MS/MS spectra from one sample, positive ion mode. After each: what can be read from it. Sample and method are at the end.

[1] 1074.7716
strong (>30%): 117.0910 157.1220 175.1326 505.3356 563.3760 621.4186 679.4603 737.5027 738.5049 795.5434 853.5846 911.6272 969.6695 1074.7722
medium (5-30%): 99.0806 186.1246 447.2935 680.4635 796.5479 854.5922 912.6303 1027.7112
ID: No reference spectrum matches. Formula: undetermined. By mass alone: 117.0910 C6H13O2+, 99.0806 C6H11O+. RT = 12.5 min

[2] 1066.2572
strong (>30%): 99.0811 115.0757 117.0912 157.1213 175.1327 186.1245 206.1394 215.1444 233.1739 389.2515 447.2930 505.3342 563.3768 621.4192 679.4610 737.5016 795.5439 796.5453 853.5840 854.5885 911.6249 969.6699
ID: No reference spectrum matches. Formula: undetermined. By mass alone: 117.0912 C6H13O2+, 115.0757 C6H11O2+, 99.0811 C6H11O+. RT = 12.5 min

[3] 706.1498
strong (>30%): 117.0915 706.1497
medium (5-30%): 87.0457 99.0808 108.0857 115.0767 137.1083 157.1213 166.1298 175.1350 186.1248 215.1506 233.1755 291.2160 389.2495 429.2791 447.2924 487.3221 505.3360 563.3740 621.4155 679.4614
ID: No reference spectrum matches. Formula: undetermined. By mass alone: 117.0915 C6H13O2+, 99.0808 C6H11O+. RT = 12.6 min

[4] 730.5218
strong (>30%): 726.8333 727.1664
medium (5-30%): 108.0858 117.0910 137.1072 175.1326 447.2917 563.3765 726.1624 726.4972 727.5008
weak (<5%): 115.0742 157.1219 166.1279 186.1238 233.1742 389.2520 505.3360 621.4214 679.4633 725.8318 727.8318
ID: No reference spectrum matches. Formula: undetermined. By mass alone: 137.1072 C8H13N2+, 117.0910 C6H13O2+. RT = 12.8 min

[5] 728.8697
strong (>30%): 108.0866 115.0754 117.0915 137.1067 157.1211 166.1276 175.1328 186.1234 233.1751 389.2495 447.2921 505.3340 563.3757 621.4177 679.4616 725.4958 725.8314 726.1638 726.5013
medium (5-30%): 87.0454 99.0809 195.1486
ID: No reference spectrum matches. Formula: undetermined. By mass alone: 137.1067 C8H13N2+, 117.0915 C6H13O2+, 115.0754 C6H11O2+, 99.0809 C6H11O+. RT = 13.0 min

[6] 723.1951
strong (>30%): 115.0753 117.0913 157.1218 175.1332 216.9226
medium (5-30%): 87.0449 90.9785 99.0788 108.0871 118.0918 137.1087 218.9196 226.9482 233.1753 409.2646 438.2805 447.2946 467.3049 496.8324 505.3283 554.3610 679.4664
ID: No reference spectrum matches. Formula: undetermined. By mass alone: 117.0913 C6H13O2+, 115.0753 C6H11O2+, 87.0449 C4H7O2+. RT = 13.1 min

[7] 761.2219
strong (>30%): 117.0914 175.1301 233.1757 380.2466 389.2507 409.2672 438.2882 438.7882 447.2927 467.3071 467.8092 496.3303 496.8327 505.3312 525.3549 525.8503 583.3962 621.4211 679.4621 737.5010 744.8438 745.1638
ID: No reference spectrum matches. Formula: undetermined. By mass alone: 117.0914 C6H13O2+. RT = 13.2 min

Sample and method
Source given for the study: food fermentation metagenome
Acquired on: maXis
Preparation in this study: Standard ethanol extraction; C18 reversed-phase UHPLC, Bruker maXis Impact QTOF, positive polarity LC-MS/MS.
Method: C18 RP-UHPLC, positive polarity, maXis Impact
Extract: ethanol
Material: Belgian Abbey Yeast
Food category: Yeast
Dataset: GFOP - Food - Plate18 fermentedLQ
